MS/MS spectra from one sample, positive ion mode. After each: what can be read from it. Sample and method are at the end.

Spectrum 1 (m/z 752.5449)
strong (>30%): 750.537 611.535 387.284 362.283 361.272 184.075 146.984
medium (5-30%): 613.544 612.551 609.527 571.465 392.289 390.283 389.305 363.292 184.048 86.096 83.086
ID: Low-mass fragments fit 86.096 C5H12N+, 83.086 C6H11+. No confident formula. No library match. Retention time: 6.5 min.

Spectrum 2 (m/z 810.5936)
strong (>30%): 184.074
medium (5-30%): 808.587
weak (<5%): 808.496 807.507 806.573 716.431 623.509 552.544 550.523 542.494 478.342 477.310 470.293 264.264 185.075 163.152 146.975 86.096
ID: Ion formula probably C44H86NNaO8P+. This ion alone may not settle the call. Retention time: 6.2 min.
Fragment ions: 552.544 = C37H71NNa+

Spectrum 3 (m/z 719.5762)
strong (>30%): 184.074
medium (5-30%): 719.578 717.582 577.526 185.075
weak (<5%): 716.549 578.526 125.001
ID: Likely formula C39H79N2O7P ([M+H]+, ion C39H80N2O7P+). Retention time: 6.5 min.
Fragment ions: 719.578 = precursor | 578.526 = C33H73NO4P+ (loss of C6H7NO3) | 184.074 = C5H15NO4P+ | 125.001 = C2H6O4P+

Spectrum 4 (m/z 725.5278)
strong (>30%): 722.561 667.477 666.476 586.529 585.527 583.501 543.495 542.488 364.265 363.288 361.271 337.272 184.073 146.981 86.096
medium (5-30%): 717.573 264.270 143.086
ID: Ion formula probably C41H75NO7P+. The selected precursor is its M+1 isotope peak. Retention time: 6.3 min.

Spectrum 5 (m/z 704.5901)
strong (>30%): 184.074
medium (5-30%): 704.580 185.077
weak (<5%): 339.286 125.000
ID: Ion formula probably C40H83NO6P+. Retention time: 6.5 min.
Fragment ions: 184.074 = C5H15NO4P+

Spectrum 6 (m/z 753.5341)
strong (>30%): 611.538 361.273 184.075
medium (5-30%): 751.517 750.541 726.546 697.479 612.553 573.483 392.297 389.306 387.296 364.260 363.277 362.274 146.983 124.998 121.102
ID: Low-mass fragments fit 121.102 C9H13+. No confident formula. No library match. Retention time: 6.5 min.

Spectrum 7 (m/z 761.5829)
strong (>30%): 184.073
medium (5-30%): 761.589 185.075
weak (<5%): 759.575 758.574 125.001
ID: Probably PC 34:1, C42H82NO8P, as [M+H]+. The selected precursor is its M+1 isotope peak. Retention time: 6.2 min.

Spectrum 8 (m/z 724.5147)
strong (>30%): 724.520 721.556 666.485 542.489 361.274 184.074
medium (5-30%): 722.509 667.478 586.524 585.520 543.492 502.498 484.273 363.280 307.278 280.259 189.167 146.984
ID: No confident formula. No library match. Retention time: 6.3 min.

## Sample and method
MS platform: impact
Study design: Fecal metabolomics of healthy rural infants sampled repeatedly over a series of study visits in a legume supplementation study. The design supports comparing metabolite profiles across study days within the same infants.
Run details: run type: standard; method: C18 reverse phase, ESI positive, Maxis Impact HD
Study: Malawi Legume Study
Tags: Stool, metabolomics
